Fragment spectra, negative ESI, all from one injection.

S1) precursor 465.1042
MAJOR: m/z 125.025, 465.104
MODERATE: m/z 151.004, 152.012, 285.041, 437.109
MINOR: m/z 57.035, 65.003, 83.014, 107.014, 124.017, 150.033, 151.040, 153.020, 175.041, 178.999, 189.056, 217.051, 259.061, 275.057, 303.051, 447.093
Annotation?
Likely O=C1c2c(O)cc(O)cc2OC(c2ccc(O)c(OC3OC(CO)C(O)C(O)C3O)c2)C1O or a close isomer (C21H22O12, [M-H]-). Likely class: Flavonoids. Estimated probability 0.71. CE 27.5.

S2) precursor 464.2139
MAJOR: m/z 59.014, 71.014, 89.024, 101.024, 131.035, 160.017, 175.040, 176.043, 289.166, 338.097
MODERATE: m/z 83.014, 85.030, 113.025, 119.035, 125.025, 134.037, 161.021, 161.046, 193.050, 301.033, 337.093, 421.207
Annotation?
Ion C20H34NO11-, likely [M-H]- of C20H35NO11; structure open. Estimated probability 0.81. CE 27.5.
Possible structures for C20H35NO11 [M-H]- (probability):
- CC(C)CC1CC(=O)N(CC2(O)OC(CO)C(OC3OC(CO)C(O)C(O)C3O)C2O)C1, p=20%
- CC(C)CC1CC(=O)N(C2OC(CO)C(OC3OC(CO)C(O)C(O)C3O)C(O)C2O)C1, p=10%
- CC(C)CC1CC(=O)N(CC2(O)OCC(O)C(OC3OC(CO)C(O)C(O)C3O)C2O)C1 (in silico), p=5%
- none of these, p=65%

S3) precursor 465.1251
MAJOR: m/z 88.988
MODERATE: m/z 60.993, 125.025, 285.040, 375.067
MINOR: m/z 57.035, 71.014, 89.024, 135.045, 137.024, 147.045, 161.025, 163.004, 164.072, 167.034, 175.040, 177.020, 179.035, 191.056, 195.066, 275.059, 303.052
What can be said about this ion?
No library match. No confident formula. Low-mass fragments fit 125.025 C6H5O3-, 89.024 C3H5O3-. CE 27.5.

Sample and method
Species named by the depositors: Schisandra chinensis
MS platform: Q Exactive
Data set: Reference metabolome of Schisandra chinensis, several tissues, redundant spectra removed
